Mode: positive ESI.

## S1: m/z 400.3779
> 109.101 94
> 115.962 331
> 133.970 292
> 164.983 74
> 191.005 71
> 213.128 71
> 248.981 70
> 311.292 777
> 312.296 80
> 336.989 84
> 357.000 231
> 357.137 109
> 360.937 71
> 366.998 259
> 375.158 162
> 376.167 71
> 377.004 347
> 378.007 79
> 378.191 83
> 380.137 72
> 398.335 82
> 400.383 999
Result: Ion formula probably C24H50NO3+. A better scan would help confirm this. It comes off at 7.1 min.

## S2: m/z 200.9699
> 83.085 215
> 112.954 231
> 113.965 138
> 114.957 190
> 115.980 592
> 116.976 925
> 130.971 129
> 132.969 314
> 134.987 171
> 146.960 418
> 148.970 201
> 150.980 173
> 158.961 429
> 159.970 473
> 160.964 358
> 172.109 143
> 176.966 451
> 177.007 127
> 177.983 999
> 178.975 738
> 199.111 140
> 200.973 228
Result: Reads as inorganic or metal-containing ion. It comes off at 6.9 min.

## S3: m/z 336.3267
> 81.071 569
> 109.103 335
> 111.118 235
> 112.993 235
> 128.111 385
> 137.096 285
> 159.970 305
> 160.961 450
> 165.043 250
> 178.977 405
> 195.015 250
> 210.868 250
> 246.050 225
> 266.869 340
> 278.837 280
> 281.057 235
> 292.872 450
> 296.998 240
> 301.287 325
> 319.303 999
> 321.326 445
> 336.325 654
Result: Mass differences fit NH3 to 319.303. It comes off at 7.1 min.

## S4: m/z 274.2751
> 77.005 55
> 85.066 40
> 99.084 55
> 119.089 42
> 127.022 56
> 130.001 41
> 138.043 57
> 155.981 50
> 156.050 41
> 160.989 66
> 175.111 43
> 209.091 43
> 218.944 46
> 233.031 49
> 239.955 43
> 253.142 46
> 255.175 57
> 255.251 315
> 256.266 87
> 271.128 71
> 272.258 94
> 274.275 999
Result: Ion formula probably C16H36NO2+. A better scan would help confirm this. It comes off at 6.9 min.

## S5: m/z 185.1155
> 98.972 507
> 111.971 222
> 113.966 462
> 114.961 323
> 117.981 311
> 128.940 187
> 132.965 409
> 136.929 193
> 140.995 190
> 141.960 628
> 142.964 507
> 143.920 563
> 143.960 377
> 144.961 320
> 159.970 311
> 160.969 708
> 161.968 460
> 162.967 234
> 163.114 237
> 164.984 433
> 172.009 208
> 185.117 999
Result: Unknown. It comes off at 7.0 min.

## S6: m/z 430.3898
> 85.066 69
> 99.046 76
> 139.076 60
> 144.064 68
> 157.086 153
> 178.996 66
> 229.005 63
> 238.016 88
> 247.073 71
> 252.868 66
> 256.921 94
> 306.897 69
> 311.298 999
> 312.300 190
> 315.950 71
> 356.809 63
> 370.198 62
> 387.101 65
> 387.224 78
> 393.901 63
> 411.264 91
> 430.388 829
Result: Ranked ion formulas (unconfirmed): C25H52NO4+ (20% of fragment height). It comes off at 7.0 min.

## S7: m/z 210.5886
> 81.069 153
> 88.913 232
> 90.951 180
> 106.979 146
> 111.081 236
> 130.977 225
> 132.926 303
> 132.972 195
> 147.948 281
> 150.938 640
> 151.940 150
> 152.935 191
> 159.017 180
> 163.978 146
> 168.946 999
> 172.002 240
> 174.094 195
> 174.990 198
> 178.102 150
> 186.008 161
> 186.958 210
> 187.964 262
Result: Reads as inorganic or metal-containing ion. It comes off at 7.1 min.

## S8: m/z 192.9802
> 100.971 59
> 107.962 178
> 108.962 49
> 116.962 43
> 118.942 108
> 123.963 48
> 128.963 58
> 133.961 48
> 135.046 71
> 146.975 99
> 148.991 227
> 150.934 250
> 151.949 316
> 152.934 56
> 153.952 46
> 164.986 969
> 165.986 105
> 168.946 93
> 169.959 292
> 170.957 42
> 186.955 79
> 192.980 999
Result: Reads as inorganic or metal-containing ion. It comes off at 6.8 min.

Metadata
MS platform: maXis 4G
Run type: blank
Project: GF vs SPF murine portal peripheral blood
Keywords: blood, mouse, bile acids, portal, peripheral, SPF
